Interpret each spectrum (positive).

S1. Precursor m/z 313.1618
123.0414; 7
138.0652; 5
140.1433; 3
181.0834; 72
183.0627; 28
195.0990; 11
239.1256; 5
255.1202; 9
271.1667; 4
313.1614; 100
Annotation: Likely formula C14H26O6 ([M+Na]+, ion C14H26NaO6+). It comes off at 4.1 min.
Assigned peaks: 123.0414 = C5H8NaO2+; 181.0834 = C8H14NaO3+; 183.0627 = C7H12NaO4+; 195.0990 = C9H16NaO3+; 239.1256 = C11H20NaO4+; 255.1202 = C11H20NaO5+; 313.1614 = C14H26NaO6+ precursor

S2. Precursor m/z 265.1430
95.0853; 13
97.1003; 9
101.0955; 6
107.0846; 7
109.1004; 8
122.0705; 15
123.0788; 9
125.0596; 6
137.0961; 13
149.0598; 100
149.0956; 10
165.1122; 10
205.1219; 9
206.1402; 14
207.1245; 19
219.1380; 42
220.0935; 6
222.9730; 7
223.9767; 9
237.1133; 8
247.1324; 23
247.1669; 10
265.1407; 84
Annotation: Mass differences fit H2O to 247.1324, CH2O2 to 219.1380. Tentative formulas, best first: C15H21O4+ 0.92. If C15H21O4+: peaks explained: 247.1324 C15H19O3+, 219.1380 C14H19O2+, 205.1219 C13H17O2+, 165.1122 C7H17O4+, 149.0956 C10H13O+, 149.0598 C9H9O2+, 137.0961 C9H13O+, 125.0596 C7H9O2+, 109.1004 C8H13+, 107.0846 C8H11+, 101.0955 C6H13O+, 97.1003 C7H13+, 95.0853 C7H11+. It comes off at 4.2 min.

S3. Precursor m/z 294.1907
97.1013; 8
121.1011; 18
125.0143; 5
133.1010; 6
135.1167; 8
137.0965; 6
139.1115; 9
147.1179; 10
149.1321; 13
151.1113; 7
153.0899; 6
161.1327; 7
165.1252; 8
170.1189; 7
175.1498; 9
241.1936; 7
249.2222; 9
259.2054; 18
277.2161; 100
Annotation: Ion formula probably C13H28NO6+. Another ion of the same compound would help confirm this. It comes off at 4.3 min.

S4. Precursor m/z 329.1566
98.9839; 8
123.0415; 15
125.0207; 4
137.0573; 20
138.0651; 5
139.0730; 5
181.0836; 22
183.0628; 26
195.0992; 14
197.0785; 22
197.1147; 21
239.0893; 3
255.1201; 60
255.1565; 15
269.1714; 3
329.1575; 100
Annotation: Mass differences fit C2H2O3 to 255.1565, C5H8O4 to 197.1147. Tentative formulas, best first: C14H26NaO7+ 0.21. It comes off at 4.4 min.

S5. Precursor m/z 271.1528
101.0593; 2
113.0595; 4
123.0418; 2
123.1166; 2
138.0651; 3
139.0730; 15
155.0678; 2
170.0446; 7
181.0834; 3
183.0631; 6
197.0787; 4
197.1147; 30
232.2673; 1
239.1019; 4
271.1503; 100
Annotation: Low-mass fragments fit 123.1166 C9H15+, 113.0595 C6H9O2+. It comes off at 4.5 min.

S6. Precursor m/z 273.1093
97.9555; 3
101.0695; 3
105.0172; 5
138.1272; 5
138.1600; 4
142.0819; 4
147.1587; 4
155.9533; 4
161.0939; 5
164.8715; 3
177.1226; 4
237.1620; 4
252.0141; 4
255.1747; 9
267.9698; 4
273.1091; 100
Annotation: Ion formula C14H18NaO4+; adduct and structure open. Another ion of the same compound would help confirm this. It comes off at 4.5 min.

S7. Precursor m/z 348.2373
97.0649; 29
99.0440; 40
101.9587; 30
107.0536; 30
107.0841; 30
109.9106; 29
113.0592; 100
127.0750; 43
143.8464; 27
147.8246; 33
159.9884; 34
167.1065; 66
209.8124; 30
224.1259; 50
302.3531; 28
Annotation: Ion formula probably C17H34NO6+. It comes off at 4.6 min.
Assigned peaks: 97.0649 = C6H9O+; 99.0440 = C5H7O2+; 113.0592 = C6H9O2+; 127.0750 = C7H11O2+; 167.1065 = C10H15O2+

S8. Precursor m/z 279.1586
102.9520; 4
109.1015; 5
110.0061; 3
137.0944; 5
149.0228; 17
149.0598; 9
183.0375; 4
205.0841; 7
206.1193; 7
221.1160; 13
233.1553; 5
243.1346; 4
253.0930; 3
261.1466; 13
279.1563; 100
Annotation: Tentatively Dibutyl phthalate, CCCCOC(=O)c1ccccc1C(=O)OCCCC or a related isomer (C16H22O4, [M+H]+). It comes off at 4.7 min.

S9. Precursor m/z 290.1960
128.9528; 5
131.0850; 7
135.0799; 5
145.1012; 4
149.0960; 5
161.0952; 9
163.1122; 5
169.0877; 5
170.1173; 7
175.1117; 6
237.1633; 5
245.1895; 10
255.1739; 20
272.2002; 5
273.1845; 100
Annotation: Low-mass fragments fit 170.1173 C9H16NO2+. It comes off at 4.8 min.

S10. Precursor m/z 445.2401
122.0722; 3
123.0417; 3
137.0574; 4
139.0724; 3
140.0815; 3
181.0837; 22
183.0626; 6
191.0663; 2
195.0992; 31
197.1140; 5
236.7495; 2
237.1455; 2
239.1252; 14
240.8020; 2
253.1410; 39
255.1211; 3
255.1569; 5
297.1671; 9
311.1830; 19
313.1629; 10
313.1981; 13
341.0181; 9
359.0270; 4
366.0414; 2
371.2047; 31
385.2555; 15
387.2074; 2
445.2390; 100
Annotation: Ion formula probably C20H38NaO9+. It comes off at 4.8 min.
Assigned peaks: 123.0417 = C5H8NaO2+; 137.0574 = C6H10NaO2+; 139.0724 = C6H12NaO2+; 181.0837 = C8H14NaO3+; 183.0626 = C7H12NaO4+; 195.0992 = C9H16NaO3+; 197.1140 = C9H18NaO3+; 237.1455 = C12H22NaO3+; 239.1252 = C11H20NaO4+; 253.1410 = C12H22NaO4+; 255.1211 = C11H20NaO5+; 255.1569 = C12H24NaO4+; 297.1671 = C14H26NaO5+; 311.1830 = C15H28NaO5+; 313.1629 = C14H26NaO6+; 313.1981 = C15H30NaO5+; 445.2390 = C20H38NaO9+ precursor

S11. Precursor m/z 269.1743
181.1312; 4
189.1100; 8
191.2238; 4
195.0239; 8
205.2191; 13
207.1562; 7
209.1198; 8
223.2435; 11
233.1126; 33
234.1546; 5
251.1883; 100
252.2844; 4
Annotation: Ion formula C15H25O4+; adduct and structure open. This scan alone may not settle the call. Much of the strong signal is not assigned to this ion. It comes off at 5.0 min.

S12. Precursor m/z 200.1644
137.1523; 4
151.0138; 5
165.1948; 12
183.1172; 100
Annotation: Ion formula probably C11H22NO2+. Much of the strong signal is not assigned to this ion. It comes off at 5.1 min.

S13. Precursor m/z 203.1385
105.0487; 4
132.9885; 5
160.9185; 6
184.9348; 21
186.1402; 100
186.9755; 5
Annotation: Ion formula probably C9H19N2O3+. This scan alone may not settle the call. Much of the strong signal is not assigned to this ion. It comes off at 5.3 min.

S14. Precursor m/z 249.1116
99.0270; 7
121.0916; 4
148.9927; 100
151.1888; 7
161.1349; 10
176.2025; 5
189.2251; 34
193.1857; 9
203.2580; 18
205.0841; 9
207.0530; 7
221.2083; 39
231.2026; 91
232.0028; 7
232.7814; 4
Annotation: Ion formula C14H17O4+; adduct and structure open. This scan alone may not settle the call. Much of the strong signal is not assigned to this ion. It comes off at 5.5 min.

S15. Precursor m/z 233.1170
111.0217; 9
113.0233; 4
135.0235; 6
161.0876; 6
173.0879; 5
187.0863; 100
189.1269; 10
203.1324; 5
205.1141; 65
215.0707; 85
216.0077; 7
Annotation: Ion formula C14H17O3+; adduct and structure open. This scan alone may not settle the call. Much of the strong signal is not assigned to this ion. It comes off at 5.5 min.

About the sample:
Species: Homo sapiens
MS platform: LTQ Orbitrap Velos
Material: Calu-3 2B4 cells
Method: lipidomics, positive mode
Time: 24 hours
Treatment: mock infection
Project: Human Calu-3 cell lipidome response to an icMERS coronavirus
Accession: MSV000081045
